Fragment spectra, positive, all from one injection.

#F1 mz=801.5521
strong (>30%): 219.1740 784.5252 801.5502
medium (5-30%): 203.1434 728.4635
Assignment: Tentatively Irganox 3114, CC(C)(C)c1cc(Cn2c(=O)n(Cc3cc(C(C)(C)C)c(O)c(C(C)(C)C)c3)c(=O)n(Cc3cc(C(C)(C)C)c(O)c(C(C)(C)C)c3)c2=O)cc(C(C)(C)C)c1O (C48H69N3O6, [M+NH4]+). Observed at 342 s.
Chance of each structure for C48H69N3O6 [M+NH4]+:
  Irganox 3114, CC(C)(C)c1cc(Cn2c(=O)n(Cc3cc(C(C)(C)C)c(O)c(C(C)(C)C)c3)c(=O)n(Cc3cc(C(C)(C)C)c(O)c(C(C)(C)C)c3)c2=O)cc(C(C)(C)C)c1O (66%)
  something else (34%)
Fragment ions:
  m/z 203.1434 C14H19O+
  m/z 219.1740 C15H23O+
  m/z 728.4635 C44H62N3O6+ (loss of C4H11N)
  m/z 784.5252 C48H70N3O6+ (loss of NH3)
  m/z 801.5502 C48H73N4O6+ precursor

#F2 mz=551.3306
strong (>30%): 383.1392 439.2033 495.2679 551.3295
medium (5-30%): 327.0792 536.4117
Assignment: Tentatively bis(2,4-ditert-butylphenyl) phenyl phosphate, CC(C)(C)c1ccc(OP(=O)(Oc2ccccc2)Oc2ccc(C(C)(C)C)cc2C(C)(C)C)c(C(C)(C)C)c1 (C34H47O4P, [M+H]+). Class: Organic phosphoric acids and derivatives. Observed at 346 s.
Chance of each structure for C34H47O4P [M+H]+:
  bis(2,4-ditert-butylphenyl) phenyl phosphate, CC(C)(C)c1ccc(OP(=O)(Oc2ccccc2)Oc2ccc(C(C)(C)C)cc2C(C)(C)C)c(C(C)(C)C)c1 (55%)
  something else (45%)
Fragment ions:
  m/z 327.0792 C18H16O4P+
  m/z 383.1392 C22H24O4P+
  m/z 439.2033 C26H32O4P+
  m/z 495.2679 C30H40O4P+ (loss of C4H8)
  m/z 551.3295 C34H48O4P+ precursor

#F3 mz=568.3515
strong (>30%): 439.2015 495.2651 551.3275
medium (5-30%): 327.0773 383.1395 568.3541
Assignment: Ion C34H51NO4P+, likely [M+NH4]+ of C34H47O4P; structure open. Observed at 346 s.
Chance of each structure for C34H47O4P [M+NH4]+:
  bis(2,4-ditert-butylphenyl) phenyl phosphate, CC(C)(C)c1ccc(OP(=O)(Oc2ccccc2)Oc2ccc(C(C)(C)C)cc2C(C)(C)C)c(C(C)(C)C)c1 (22%)
  CC(C)(C)c1ccc(OP(=O)(Oc2ccc(C(C)(C)C)cc2)Oc2ccc(C(C)(C)C)cc2C(C)(C)C)cc1 (in silico) (12%)
  something else (66%)
Fragment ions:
  m/z 327.0773 C18H16O4P+
  m/z 383.1395 C22H24O4P+
  m/z 439.2015 C26H32O4P+
  m/z 495.2651 C30H40O4P+ (loss of C4H11N)
  m/z 551.3275 C34H48O4P+ (loss of NH3)
  m/z 568.3541 C34H51NO4P+ precursor

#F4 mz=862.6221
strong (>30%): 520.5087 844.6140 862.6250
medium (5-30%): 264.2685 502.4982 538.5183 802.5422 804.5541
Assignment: Tentatively the lipid Hex2Cer 34:1;O2 (C46H87NO13, [M+H]+). Observed at 357 s.
Fragment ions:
  m/z 264.2685 C18H34N+
  m/z 502.4982 C34H64NO+
  m/z 520.5087 C34H66NO2+
  m/z 538.5183 C34H68NO3+
  m/z 844.6140 C46H86NO12+ (loss of H2O)
  m/z 862.6250 C46H88NO13+ precursor

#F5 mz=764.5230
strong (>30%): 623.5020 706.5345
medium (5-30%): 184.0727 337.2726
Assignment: The ion is C43H75NO8P+. Observed at 367 s.

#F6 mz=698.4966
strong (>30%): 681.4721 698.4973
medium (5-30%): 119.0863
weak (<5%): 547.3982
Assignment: Tentative composition C42H68NO7+. Observed at 374 s.
Chance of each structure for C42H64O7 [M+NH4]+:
  CCCCCCCCCCCCCCCCCC(=O)OCC(O)C1OC(c2ccc(C)c(C)c2)OC2COC(c3ccc(C)c(C)c3)OC21 (14%)
  something else (86%)
Fragment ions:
  m/z 119.0863 C9H11+
  m/z 547.3982 C33H55O6+
  m/z 681.4721 C42H65O7+ (loss of NH3)
  m/z 698.4973 C42H68NO7+ precursor

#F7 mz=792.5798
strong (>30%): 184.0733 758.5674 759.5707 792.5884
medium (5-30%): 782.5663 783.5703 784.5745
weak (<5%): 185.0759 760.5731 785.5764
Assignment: Tentative composition C46H81NO7P+. The selected precursor is its M+2 isotope peak. Observed at 381 s.

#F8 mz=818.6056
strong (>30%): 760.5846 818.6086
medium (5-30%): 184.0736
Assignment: The ion is C48H85NO7P+. A better scan would help confirm this. Observed at 406 s.

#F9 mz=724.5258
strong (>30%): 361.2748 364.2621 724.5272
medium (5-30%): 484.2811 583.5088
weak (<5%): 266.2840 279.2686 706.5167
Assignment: Tentatively the lipid PE O-36:5 (C41H74NO7P, [M+H]+). Observed at 407 s.
Fragment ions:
  m/z 266.2840 C18H36N+
  m/z 279.2686 C19H35O+
  m/z 361.2748 C23H37O3+
  m/z 484.2811 C25H43NO6P+
  m/z 583.5088 C39H67O3+
  m/z 706.5167 C41H73NO6P+ (loss of H2O)
  m/z 724.5272 C41H75NO7P+ precursor

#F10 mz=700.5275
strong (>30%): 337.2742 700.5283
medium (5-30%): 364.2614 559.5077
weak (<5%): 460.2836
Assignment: Tentatively the lipid PE O-34:3 (C39H74NO7P, [M+H]+). Observed at 410 s.
Fragment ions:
  m/z 337.2742 C21H37O3+
  m/z 364.2614 C18H39NO4P+
  m/z 460.2836 C23H43NO6P+
  m/z 559.5077 C37H67O3+
  m/z 700.5283 C39H75NO7P+ precursor

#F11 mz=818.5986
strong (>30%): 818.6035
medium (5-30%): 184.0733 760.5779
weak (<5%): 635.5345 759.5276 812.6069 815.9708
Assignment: Likely the lipid PC O-40:7 (C48H84NO7P, [M+H]+). Observed at 432 s.
Fragment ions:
  m/z 184.0733 C5H15NO4P+
  m/z 760.5779 C46H81O6P+•
  m/z 818.6035 C48H85NO7P+ precursor

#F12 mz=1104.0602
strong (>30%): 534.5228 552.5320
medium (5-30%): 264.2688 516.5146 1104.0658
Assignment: Tentative composition C70H139N2O6+. Much of the strong signal is not assigned to this ion. Observed at 437 s.

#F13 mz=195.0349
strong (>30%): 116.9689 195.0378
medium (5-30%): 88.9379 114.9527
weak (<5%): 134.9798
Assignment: Reads as inorganic or metal-containing ion. Observed at 445 s.

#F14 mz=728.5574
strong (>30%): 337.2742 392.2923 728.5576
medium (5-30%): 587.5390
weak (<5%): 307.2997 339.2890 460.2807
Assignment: Tentatively the lipid PE O-36:3 (C41H78NO7P, [M+H]+). Observed at 445 s.
Fragment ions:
  m/z 307.2997 C21H39O+
  m/z 337.2742 C21H37O3+
  m/z 339.2890 C21H39O3+
  m/z 392.2923 C20H43NO4P+
  m/z 460.2807 C23H43NO6P+
  m/z 587.5390 C39H71O3+
  m/z 728.5576 C41H79NO7P+ precursor

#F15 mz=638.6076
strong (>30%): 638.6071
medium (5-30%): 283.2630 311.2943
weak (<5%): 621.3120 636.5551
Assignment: Tentative composition C40H80NO4+. Observed at 455 s.
Fragment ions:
  m/z 283.2630 C18H35O2+
  m/z 311.2943 C20H39O2+
  m/z 638.6071 C40H80NO4+ precursor

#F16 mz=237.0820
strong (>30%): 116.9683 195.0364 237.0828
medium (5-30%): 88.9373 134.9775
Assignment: Likely calcium adduct ion: CaC8H21O3S+. Observed at 460 s.

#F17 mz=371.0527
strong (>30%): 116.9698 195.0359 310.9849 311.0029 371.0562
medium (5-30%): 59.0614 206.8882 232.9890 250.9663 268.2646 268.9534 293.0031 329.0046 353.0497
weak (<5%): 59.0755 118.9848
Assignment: Reads as metal adduct ion. A better scan would help confirm this. Observed at 460 s.

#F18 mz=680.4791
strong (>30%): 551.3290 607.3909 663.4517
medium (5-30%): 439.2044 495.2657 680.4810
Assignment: Likely Tris(2,4-di-tert-butylphenyl)phosphate, CC(C)(C)c1ccc(OP(=O)(Oc2ccc(C(C)(C)C)cc2C(C)(C)C)Oc2ccc(C(C)(C)C)cc2C(C)(C)C)c(C(C)(C)C)c1 or a close isomer (C42H63O4P, [M+NH4]+). Observed at 461 s.
Chance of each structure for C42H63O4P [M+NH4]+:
  Tris(2,4-di-tert-butylphenyl)phosphate, CC(C)(C)c1ccc(OP(=O)(Oc2ccc(C(C)(C)C)cc2C(C)(C)C)Oc2ccc(C(C)(C)C)cc2C(C)(C)C)c(C(C)(C)C)c1 (36%)
  tris(3,5-ditert-butylphenyl) phosphate, CC(C)(C)c1cc(OP(=O)(Oc2cc(C(C)(C)C)cc(C(C)(C)C)c2)Oc2cc(C(C)(C)C)cc(C(C)(C)C)c2)cc(C(C)(C)C)c1 (4%)
  something else (60%)
Fragment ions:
  m/z 439.2044 C26H32O4P+
  m/z 495.2657 C30H40O4P+
  m/z 551.3290 C34H48O4P+
  m/z 607.3909 C38H56O4P+ (loss of C4H11N)
  m/z 663.4517 C42H64O4P+ (loss of NH3)
  m/z 680.4810 C42H67NO4P+ precursor

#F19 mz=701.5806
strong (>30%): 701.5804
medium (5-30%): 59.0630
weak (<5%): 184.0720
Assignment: The ion is C43H77N2O5+. Another ion of the same compound would help confirm this. Observed at 464 s.

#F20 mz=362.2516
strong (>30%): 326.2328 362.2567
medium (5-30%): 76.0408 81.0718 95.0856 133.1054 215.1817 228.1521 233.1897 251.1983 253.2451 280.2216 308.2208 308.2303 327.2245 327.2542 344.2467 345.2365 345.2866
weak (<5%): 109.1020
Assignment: Mass differences fit 2 H2O to 326.2328, 3 H2O to 308.2208. Small ions: 95.0856 C7H11+. Ranked ion formulas (unconfirmed): C18H36NO6+ (score 0.09, explains 39%). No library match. Observed at 470 s.

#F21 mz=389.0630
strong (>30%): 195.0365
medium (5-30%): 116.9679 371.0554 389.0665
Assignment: The ion at 195.0365 would be the monomer if this is a proton-bound dimer. No formula scored well. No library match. Observed at 476 s.

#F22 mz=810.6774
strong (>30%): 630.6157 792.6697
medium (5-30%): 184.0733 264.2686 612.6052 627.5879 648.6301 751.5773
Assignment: Tentatively the lipid HexCer 42:2;O2 (C48H91NO8, [M+H]+). Observed at 479 s.
Fragment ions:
  m/z 184.0733 C9H12O4+•
  m/z 264.2686 C18H34N+
  m/z 630.6157 C42H80NO2+
  m/z 648.6301 C42H82NO3+
  m/z 792.6697 C48H90NO7+ (loss of H2O)

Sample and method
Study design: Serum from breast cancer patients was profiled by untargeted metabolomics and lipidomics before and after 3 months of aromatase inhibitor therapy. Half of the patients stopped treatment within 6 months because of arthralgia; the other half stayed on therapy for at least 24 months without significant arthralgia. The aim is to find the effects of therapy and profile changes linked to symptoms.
Method: positive mode
Run type: pooled QC
Project: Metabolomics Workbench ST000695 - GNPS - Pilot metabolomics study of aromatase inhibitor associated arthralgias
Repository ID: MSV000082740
